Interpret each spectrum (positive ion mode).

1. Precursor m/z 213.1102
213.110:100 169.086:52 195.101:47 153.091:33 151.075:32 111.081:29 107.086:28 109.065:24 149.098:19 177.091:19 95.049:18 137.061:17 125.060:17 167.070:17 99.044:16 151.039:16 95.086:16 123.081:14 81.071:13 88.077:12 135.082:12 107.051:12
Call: Best ion formula, uncertain: C9H18NaO4+. This spectrum alone may not be enough to confirm it. Elutes at 79 s.

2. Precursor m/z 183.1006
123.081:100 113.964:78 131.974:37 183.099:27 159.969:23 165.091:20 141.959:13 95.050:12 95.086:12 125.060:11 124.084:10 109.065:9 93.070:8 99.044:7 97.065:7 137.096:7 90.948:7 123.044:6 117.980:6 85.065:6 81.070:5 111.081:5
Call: Ion C10H15O3+, likely [M+H]+ of C10H14O3; structure open. Elutes at 79 s.
Annotated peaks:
  165.091 C10H13O2+ (H2O lost)
  137.096 C9H13O+ (CH2O2 lost)
  125.060 C7H9O2+ (C3H6O lost)
  123.081 C8H11O+ (C2H4O2 lost)
  123.044 C7H7O2+ (C3H8O lost)
  111.081 C7H11O+ (C3H4O2 lost)
  109.065 C7H9O+ (C3H6O2 lost)
  99.044 C5H7O2+ (C5H8O lost)
  97.065 C6H9O+ (C4H6O2 lost)
  95.086 C7H11+ (C3H4O3 lost)
  95.050 C6H7O+ (C4H8O2 lost)
  93.070 C7H9+ (C3H6O3 lost)
  85.065 C5H9O+ (C5H6O2 lost)
  81.070 C6H9+

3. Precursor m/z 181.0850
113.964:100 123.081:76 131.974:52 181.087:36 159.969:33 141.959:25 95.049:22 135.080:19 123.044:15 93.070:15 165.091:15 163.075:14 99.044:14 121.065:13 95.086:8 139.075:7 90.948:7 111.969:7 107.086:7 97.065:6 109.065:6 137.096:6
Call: Best ion formula, uncertain: C10H13O3+. Elutes at 79 s.

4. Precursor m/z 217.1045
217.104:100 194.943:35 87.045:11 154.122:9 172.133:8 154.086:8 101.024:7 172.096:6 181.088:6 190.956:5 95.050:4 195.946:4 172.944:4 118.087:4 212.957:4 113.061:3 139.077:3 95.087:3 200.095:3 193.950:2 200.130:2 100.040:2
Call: Reads as inorganic or metal-containing ion. A better scan would help confirm this. Elutes at 80 s.

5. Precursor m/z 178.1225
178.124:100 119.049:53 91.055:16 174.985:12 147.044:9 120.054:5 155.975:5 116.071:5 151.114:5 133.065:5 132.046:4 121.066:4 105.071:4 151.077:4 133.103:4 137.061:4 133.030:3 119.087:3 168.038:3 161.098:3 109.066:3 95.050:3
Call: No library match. No formula scored well. Losses from the precursor: C3H9N to 119.049. By mass alone: 91.055 C7H7+. Elutes at 80 s.

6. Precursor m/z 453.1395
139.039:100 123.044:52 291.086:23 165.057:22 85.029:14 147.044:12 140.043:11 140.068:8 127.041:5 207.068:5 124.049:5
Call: [M+H]+ of C21H24O11; a weak lead is Catechin 7-O-glucopyranoside, OCC1OC(Oc2cc(O)c3c(c2)OC(c2ccc(O)c(O)c2)C(O)C3)C(O)C(O)C1O or something close to it. Class: Flavonoids. Elutes at 83 s.
Annotated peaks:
  291.086 C15H15O6+
  147.044 C9H7O2+
  139.039 C7H7O3+
  123.044 C7H7O2+
  85.029 C4H5O2+
Possible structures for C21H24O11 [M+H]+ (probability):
  Catechin 7-O-glucopyranoside, OCC1OC(Oc2cc(O)c3c(c2)OC(c2ccc(O)c(O)c2)C(O)C3)C(O)C(O)C1O (50%)
  Catechin-5-O-glucoside, OCC1OC(Oc2cc(O)cc3c2CC(O)C(c2ccc(O)c(O)c2)O3)C(O)C(O)C1O (17%)
  Catechin 4'-O-glucopyranoside, OCC1OC(Oc2ccc(C3Oc4cc(O)cc(O)c4CC3O)cc2O)C(O)C(O)C1O (7%)
  Catechin 3'-glucoside, OCC1OC(Oc2cc(C3Oc4cc(O)cc(O)c4CC3O)ccc2O)C(O)C(O)C1O (5%)
  other (21%)

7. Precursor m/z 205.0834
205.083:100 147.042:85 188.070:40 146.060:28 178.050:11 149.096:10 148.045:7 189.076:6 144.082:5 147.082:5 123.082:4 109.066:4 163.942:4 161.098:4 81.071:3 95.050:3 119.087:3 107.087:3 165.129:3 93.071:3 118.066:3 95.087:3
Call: Ion C10H14NaO3+, likely [M+Na]+ of C10H14O3; structure open. Another ion of the same compound would help confirm this. Elutes at 83 s.
Annotated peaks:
  205.083 C10H14NaO3+ (precursor)
  147.042 C7H8NaO2+ (C3H6O lost)

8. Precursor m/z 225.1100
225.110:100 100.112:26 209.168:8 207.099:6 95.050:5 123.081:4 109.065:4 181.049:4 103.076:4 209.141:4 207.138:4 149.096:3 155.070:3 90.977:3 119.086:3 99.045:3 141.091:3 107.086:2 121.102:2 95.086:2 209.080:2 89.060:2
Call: Best ion formula, uncertain: C10H18NaO4+. Elutes at 84 s.

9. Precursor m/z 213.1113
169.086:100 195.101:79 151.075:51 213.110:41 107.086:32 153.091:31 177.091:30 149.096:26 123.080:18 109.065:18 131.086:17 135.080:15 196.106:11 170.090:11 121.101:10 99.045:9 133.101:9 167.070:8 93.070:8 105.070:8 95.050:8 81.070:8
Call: The ion is C11H17O4+. A better scan would help confirm this. Elutes at 85 s.
Annotated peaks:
  213.110 C11H17O4+ (precursor)
  195.101 C11H15O3+ (H2O lost)
  177.091 C11H13O2+ (2 H2O lost)
  169.086 C9H13O3+ (C2H4O lost)
  167.070 C9H11O3+ (C2H6O lost)
  153.091 C9H13O2+ (C2H4O2 lost)
  151.075 C9H11O2+ (C2H6O2 lost)
  149.096 C10H13O+ (CH2O2 + H2O lost)
  135.080 C9H11O+ (C2H6O3 lost)
  131.086 C10H11+ (CH6O4 lost)
  123.080 C8H11O+ (C3H6O3 lost)
  121.101 C9H13+ (C2H4O4 lost)
  109.065 C7H9O+
  107.086 C8H11+
  105.070 C8H9+
  95.050 C6H7O+
  93.070 C7H9+
  81.070 C6H9+

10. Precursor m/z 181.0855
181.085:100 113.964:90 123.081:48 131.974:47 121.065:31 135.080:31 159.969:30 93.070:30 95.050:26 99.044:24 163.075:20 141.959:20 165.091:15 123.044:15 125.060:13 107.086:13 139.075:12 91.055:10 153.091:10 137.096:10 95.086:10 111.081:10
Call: Best ion formula, uncertain: C10H13O3+. Elutes at 85 s.
Annotated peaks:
  181.085 C10H13O3+ (precursor)
  163.075 C10H11O2+ (H2O lost)
  153.091 C9H13O2+ (CO lost)
  139.075 C8H11O2+ (C2H2O lost)
  137.096 C9H13O+ (CO2 lost)
  135.080 C9H11O+ (CH2O2 lost)
  125.060 C7H9O2+ (C3H4O lost)
  123.081 C8H11O+ (C2H2O2 lost)
  123.044 C7H7O2+ (C3H6O lost)
  121.065 C8H9O+ (C2H4O2 lost)
  111.081 C7H11O+ (C3H2O2 lost)
  107.086 C8H11+ (C2H2O3 lost)
  99.044 C5H7O2+ (C5H6O lost)
  95.086 C7H11+ (C3H2O3 lost)
  95.050 C6H7O+ (C4H6O2 lost)
  93.070 C7H9+ (C3H4O3 lost)
  91.055 C7H7+ (C3H6O3 lost)

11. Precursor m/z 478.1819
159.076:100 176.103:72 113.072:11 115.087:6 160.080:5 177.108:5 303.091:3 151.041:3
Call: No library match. No formula scored well. By mass alone: 159.076 C6H11N2O3+, 115.087 C5H11N2O+. Elutes at 85 s.

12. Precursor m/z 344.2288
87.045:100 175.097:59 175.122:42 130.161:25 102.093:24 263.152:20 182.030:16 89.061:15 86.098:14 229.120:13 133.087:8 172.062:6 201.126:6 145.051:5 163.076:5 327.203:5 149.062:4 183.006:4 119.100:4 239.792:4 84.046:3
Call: Best ion formula, uncertain: C14H34NO8+. A better scan would help confirm this. Elutes at 85 s.

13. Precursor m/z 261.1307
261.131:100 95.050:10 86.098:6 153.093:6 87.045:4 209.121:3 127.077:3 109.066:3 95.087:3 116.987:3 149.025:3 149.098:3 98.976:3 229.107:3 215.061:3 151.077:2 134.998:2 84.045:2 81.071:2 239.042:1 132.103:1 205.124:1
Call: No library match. No formula scored well. By mass alone: 95.050 C6H7O+. Elutes at 86 s.

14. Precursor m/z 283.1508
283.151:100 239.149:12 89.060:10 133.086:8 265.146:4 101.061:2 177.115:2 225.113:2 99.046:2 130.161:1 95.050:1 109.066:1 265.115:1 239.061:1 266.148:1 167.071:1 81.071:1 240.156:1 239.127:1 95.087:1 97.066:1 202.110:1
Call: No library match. No formula scored well. By mass alone: 89.060 C4H9O2+. Elutes at 87 s.

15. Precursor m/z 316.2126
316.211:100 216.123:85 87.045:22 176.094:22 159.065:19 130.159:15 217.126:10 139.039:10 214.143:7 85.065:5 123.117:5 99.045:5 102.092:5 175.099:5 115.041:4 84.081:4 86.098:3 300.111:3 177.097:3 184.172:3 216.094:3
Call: Tentatively COC(=O)CCC(=O)OCCN1C(C)(C)CC(O)CC1(C)C (C16H29NO5, [M+H]+). Elutes at 87 s.
Annotated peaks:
  316.211 C16H30NO5+ (precursor)
  216.123 C10H18NO4+
  214.143 C11H20NO3+
  159.065 C7H11O4+
  139.039 C7H7O3+
  130.159 C8H20N+
  123.117 C9H15+
  102.092 C5H12NO+
  87.045 C4H7O2+
  85.065 C5H9O+
  84.081 C5H10N+
Possible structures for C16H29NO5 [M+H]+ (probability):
  COC(=O)CCC(=O)OCCN1C(C)(C)CC(O)CC1(C)C (61%)
  C=C(CC(=O)OC)OOCCN1C(C)(C)CC(O)CC1(C)C (6%)
  COC(=O)CCC(=O)OCCN1C(C)(C)CCC(O)C1(C)C (3%)
  other (30%)

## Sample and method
Source given for the study: environmental samples
Instrument: Q Exactive
Preparation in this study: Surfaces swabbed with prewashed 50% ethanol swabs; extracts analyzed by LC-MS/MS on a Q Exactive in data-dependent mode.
Run details: extract: 50% ethanol swab; setting: roommates apartment; material: surface swab
Project: MS Human Habitat Group 4
